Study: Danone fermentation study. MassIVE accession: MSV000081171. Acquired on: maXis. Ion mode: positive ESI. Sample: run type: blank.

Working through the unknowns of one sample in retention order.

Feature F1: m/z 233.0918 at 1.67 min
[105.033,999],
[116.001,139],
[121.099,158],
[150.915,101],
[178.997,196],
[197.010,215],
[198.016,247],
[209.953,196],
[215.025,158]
Best ion formula, uncertain: C12H13N2O3+.

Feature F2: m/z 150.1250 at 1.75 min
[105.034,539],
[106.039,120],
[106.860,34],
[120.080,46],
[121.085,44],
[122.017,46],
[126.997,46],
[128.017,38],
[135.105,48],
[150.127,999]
Best ion formula, uncertain: C10H16N+.

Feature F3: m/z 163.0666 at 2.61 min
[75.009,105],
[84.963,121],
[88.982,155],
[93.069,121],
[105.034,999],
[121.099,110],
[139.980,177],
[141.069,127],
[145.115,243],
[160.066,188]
Unassigned.

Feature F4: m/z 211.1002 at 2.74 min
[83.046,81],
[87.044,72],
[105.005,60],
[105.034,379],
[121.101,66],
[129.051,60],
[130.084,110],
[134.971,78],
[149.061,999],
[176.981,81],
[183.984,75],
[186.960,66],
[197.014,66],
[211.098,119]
Low-mass fragments fit 121.101 C9H13+.

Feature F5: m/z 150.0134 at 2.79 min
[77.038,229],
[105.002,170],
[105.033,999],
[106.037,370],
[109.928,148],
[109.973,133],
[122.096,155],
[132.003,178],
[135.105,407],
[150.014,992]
Mass differences fit H2O to 132.003. Low-mass fragments fit 77.038 C6H5+.

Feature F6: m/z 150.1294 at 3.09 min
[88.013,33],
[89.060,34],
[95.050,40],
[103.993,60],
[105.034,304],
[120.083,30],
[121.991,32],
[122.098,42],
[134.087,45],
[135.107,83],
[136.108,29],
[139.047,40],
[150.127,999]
Mass differences fit C2H4 to 122.098.

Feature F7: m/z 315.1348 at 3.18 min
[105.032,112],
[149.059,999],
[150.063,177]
Ranked ion formulas (unconfirmed): C17H19N2O4+, score 0.45.

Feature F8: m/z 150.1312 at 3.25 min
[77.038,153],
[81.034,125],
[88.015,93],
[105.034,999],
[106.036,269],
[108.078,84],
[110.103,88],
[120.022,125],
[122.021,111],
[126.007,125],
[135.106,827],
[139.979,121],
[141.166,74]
Not annotated.

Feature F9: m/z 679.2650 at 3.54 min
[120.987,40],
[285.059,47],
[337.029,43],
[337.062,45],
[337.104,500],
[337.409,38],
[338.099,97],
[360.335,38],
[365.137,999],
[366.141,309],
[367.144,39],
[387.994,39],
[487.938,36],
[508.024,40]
Ranked ion formulas (unconfirmed): C39H39N2O9+, score 0.09.

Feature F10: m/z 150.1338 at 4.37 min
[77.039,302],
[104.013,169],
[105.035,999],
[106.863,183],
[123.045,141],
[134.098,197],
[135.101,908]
No annotation.

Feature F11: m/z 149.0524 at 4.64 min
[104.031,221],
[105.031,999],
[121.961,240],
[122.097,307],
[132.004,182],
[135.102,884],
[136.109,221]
Mass differences fit CH3NO to 104.031.

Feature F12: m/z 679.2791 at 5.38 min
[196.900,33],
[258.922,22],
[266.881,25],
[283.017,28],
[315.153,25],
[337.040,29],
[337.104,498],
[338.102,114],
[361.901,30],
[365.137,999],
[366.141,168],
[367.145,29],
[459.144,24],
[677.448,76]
Ranked ion formulas (unconfirmed): C24H48N4O16P+, score 0.10.

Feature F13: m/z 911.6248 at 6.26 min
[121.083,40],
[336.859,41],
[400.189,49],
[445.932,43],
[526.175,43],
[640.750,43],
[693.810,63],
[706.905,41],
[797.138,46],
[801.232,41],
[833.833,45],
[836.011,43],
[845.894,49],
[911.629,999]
Best ion formula, uncertain: C45H92NaO16+. This ion alone may not settle the call.

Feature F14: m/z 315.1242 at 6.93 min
[105.033,112] C7H5O+,
[149.060,999] C9H9O2+ loss of C9H10O3,
[150.061,137],
[151.043,33],
[183.174,39],
[277.903,42],
[296.844,35]
Tentatively Diethylene glycol dibenzoate, O=C(OCCOCCOC(=O)c1ccccc1)c1ccccc1 (C18H18O5, [M+H]+).
Possible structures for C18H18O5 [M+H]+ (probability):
- 0.62 Diethylene glycol dibenzoate, O=C(OCCOCCOC(=O)c1ccccc1)c1ccccc1
- 0.38 other

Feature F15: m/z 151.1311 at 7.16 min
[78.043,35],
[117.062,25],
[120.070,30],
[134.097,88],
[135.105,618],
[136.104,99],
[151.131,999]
Best ion formula, uncertain: C10H16N+. The selected precursor is its M+1 isotope peak.

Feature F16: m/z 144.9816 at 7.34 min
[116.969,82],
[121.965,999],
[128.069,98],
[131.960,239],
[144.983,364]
Reads as inorganic or metal-containing ion. This scan alone may not settle the call.

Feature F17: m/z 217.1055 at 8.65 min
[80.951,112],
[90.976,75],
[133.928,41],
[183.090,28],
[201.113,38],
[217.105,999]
Reads as inorganic or metal-containing ion. This scan alone may not settle the call.

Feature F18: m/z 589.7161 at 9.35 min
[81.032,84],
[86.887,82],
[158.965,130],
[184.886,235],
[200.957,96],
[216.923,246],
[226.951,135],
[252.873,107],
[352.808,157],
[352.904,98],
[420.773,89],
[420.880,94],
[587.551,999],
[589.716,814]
Reads as inorganic or metal-containing ion.

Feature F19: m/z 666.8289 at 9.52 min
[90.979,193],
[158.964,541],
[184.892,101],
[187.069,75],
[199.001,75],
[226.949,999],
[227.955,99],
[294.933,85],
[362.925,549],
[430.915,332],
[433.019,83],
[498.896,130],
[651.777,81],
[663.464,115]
Reads as inorganic or metal-containing ion.

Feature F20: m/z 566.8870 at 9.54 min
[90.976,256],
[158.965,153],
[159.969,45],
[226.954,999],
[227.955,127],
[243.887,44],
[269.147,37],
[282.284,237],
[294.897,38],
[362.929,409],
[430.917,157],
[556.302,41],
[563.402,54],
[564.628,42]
Reads as inorganic or metal-containing ion.

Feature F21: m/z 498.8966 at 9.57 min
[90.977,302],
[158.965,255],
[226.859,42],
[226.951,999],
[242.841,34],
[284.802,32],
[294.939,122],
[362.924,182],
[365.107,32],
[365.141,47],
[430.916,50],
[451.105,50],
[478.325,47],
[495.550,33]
Reads as inorganic or metal-containing ion.

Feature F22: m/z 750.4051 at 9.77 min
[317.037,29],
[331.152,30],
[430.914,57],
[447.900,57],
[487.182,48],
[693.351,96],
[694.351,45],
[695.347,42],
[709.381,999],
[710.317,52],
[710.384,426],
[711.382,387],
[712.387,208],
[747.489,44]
Ranked ion formulas (unconfirmed): C39H60NO13+, score 0.31.

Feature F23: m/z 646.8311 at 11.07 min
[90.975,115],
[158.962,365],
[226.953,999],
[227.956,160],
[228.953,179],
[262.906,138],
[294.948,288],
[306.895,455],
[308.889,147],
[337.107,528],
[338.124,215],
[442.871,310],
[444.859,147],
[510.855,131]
Reads as inorganic or metal-containing ion.

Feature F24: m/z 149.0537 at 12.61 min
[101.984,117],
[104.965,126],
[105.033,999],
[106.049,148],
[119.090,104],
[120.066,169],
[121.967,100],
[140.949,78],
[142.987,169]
Low-mass fragments fit 106.049 C3H8NO3+.
